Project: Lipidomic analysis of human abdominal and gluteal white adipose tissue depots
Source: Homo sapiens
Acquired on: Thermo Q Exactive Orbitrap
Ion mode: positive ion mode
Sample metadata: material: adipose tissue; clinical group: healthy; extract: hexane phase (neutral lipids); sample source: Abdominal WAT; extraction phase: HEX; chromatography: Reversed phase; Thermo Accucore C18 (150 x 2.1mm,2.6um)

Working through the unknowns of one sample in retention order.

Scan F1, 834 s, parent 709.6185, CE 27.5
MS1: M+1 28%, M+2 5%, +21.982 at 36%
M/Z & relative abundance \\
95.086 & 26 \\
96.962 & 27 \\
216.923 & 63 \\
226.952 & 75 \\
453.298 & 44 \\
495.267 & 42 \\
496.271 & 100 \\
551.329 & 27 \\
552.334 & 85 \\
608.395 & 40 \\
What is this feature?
Best ion formula, uncertain: C43H82NO6+. What was isolated is the M+1 isotope of that ion.

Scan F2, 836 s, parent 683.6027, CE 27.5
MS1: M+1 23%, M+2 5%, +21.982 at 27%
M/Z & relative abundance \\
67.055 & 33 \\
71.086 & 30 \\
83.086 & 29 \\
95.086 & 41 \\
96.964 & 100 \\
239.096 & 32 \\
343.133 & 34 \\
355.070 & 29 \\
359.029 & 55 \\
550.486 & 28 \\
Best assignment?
Low-mass fragments fit 95.086 C7H11+, 83.086 C6H11+, 71.086 C5H11+, 67.055 C5H7+.

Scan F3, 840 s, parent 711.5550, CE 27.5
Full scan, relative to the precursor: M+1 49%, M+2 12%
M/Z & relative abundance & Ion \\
81.071 & 11 & C6H9+ \\
95.086 & 9 & C7H11+ \\
109.102 & 7 & C8H13+ \\
135.117 & 10 &  \\
409.332 & 12 & C25H45O4+ \\
431.314 & 10 & C25H44NaO4+ \\
489.395 & 12 &  \\
511.377 & 11 & C31H52NaO4+ \\
519.442 & 8 &  \\
711.555 & 100 & precursor \\
Annotation?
Best ion formula, uncertain: C43H76NaO6+.

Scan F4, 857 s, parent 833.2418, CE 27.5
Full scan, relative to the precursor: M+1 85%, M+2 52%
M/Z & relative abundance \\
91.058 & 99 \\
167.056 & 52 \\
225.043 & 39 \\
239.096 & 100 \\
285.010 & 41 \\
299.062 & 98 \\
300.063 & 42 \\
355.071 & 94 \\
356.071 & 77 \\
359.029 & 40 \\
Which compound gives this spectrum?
Reads as siloxane background ion. Estimated probability 0.95.

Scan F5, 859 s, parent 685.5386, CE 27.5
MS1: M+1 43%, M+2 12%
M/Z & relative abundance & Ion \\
71.050 & 11 & C4H7O+ \\
81.071 & 10 & C6H9+ \\
95.086 & 9 & C7H11+ \\
383.316 & 16 &  \\
405.298 & 11 & C23H42NaO4+ \\
407.316 & 23 &  \\
429.299 & 21 & C25H42NaO4+ \\
575.505 & 19 &  \\
597.487 & 16 & C37H66NaO4+ \\
685.538 & 100 & precursor \\
Best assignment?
Best ion formula, uncertain: C41H74NaO6+.

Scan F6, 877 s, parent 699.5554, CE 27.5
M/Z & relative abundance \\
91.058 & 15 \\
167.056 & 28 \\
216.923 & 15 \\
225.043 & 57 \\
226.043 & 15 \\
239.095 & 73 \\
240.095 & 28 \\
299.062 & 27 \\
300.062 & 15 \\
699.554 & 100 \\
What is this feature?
Best ion formula, uncertain: C42H76NaO6+. Much of the strong signal is not assigned to this ion. The spectrum may be mixed.

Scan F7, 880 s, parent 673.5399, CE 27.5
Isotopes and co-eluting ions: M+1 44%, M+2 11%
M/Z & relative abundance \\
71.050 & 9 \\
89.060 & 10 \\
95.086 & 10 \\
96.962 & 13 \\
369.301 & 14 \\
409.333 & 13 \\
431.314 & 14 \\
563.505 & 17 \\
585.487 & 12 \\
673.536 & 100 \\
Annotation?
Low-mass fragments fit 95.086 C7H11+, 89.060 C4H9O2+, 71.050 C4H7O+. Possible markers: 89.060 (polyethylene glycol unit).

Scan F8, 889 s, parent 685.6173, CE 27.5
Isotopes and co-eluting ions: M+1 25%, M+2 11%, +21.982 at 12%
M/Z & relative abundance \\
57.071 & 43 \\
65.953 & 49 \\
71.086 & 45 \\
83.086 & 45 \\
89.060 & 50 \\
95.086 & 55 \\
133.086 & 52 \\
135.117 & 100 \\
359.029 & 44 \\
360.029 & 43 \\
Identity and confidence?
Low-mass fragments fit 133.086 C6H13O3+, 95.086 C7H11+, 89.060 C4H9O2+, 83.086 C6H11+, 71.086 C5H11+. Possible markers: 133.086 (polyethylene glycol unit), 89.060 (polyethylene glycol unit).

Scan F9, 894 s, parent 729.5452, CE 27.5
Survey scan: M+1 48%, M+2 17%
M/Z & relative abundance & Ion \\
83.086 & 33 & C6H11+ \\
89.060 & 84 &  \\
90.092 & 42 &  \\
96.964 & 68 &  \\
121.102 & 38 &  \\
133.086 & 64 &  \\
135.117 & 100 &  \\
136.121 & 33 &  \\
149.118 & 25 &  \\
661.538 & 98 &  \\
What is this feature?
Best ion formula, uncertain: C43H78KO6+.

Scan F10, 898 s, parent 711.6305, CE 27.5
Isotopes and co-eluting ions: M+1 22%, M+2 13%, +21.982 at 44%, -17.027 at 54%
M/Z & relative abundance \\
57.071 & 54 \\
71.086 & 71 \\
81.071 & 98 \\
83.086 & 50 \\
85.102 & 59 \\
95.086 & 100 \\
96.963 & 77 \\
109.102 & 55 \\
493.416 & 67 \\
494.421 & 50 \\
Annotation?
Low-mass fragments fit 109.102 C8H13+, 95.086 C7H11+, 85.102 C6H13+, 83.086 C6H11+, 81.071 C6H9+, 71.086 C5H11+.

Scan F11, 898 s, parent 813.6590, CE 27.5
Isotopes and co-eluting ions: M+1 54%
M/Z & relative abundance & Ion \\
66.087 & 4 &  \\
95.086 & 3 & C7H11+ \\
265.177 & 2 &  \\
293.209 & 5 & C16H30NaO3+ \\
319.225 & 31 & C18H32NaO3+ \\
321.241 & 3 & C18H34NaO3+ \\
557.419 & 13 & C33H58NaO5+ \\
585.450 & 10 & C35H62NaO5+ \\
613.481 & 14 & C37H66NaO5+ \\
813.659 & 100 & precursor \\
Best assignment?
Best ion formula, uncertain: C49H90NaO7+.

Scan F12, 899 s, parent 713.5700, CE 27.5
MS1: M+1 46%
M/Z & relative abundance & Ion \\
71.086 & 8 & C5H11+ \\
81.071 & 12 & C6H9+ \\
95.086 & 12 & C7H11+ \\
411.348 & 15 &  \\
433.330 & 9 & C25H46NaO4+ \\
491.411 & 16 &  \\
513.393 & 16 & C31H54NaO4+ \\
519.442 & 14 &  \\
541.424 & 14 & C33H58NaO4+ \\
713.570 & 100 & precursor \\
What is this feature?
Best ion formula, uncertain: C43H78NaO6+.

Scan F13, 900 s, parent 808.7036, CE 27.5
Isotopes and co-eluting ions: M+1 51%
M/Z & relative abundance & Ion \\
71.086 & 67 & C5H11+ \\
81.071 & 54 & C6H9+ \\
95.086 & 83 & C7H11+ \\
99.081 & 55 & C6H11O+ \\
109.102 & 48 & C8H13+ \\
147.117 & 49 & C11H15+ \\
279.232 & 58 & C18H31O2+ \\
495.442 & 100 & C31H59O4+ \\
535.437 & 56 & C33H59O5+ \\
591.500 & 52 & C37H67O5+ \\
Which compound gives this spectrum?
Best ion formula, uncertain: C49H94NO7+.

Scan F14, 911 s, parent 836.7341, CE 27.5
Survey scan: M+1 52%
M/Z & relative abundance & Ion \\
71.086 & 36 & C5H11+ \\
81.071 & 74 & C6H9+ \\
83.086 & 59 & C6H11+ \\
95.086 & 94 & C7H11+ \\
97.102 & 44 & C7H13+ \\
109.102 & 66 & C8H13+ \\
521.457 & 44 & C33H61O4+ \\
537.453 & 44 & C33H61O5+ \\
549.489 & 100 & C35H65O4+ \\
591.499 & 49 & C37H67O5+ \\
What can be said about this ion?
Best ion formula, uncertain: C51H98NO7+.

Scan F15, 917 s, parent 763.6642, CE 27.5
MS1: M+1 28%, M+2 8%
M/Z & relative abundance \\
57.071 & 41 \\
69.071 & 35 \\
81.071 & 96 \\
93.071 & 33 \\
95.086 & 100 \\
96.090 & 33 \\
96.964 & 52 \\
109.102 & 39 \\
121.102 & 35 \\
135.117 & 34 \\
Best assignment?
Best ion formula, uncertain: C47H88NO6+. What was isolated is the M+1 isotope of that ion. Estimated probability 0.79.
